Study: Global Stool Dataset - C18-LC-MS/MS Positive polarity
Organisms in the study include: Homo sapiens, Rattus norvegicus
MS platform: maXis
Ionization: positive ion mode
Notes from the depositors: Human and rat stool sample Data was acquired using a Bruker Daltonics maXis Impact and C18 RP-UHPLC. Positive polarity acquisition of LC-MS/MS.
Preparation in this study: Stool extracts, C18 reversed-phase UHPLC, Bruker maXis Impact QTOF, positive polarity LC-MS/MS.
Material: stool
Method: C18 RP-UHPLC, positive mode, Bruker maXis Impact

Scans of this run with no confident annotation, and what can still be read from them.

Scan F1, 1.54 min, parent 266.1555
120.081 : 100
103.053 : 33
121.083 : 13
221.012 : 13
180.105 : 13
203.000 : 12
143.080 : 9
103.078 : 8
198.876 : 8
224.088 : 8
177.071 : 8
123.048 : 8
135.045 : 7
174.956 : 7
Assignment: By mass alone: 120.081 C8H10N+. Commonly read as 120.081 (phenylalanine immonium), though other structures fit. Formula candidates: C15H24NOS+ 0.11. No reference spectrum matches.

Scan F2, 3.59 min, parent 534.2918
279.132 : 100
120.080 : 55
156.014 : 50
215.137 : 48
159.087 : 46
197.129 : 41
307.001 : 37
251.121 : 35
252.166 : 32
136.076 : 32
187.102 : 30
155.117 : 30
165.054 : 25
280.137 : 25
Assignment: By mass alone: 136.076 C8H10NO+, 120.080 C8H10N+. Commonly read as 136.076 (tyrosine immonium), 120.080 (phenylalanine immonium), though other structures fit. Formula: undetermined. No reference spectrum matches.

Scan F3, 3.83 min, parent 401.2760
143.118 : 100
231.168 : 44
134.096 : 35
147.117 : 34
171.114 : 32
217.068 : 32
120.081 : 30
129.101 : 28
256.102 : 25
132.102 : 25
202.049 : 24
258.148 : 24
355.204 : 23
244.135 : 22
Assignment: By mass alone: 147.117 C11H15+, 143.118 C7H15N2O+, 134.096 C9H12N+, 132.102 C6H14NO2+, 120.081 C8H10N+. Commonly read as 120.081 (phenylalanine immonium), though other structures fit. Formula: undetermined. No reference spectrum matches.
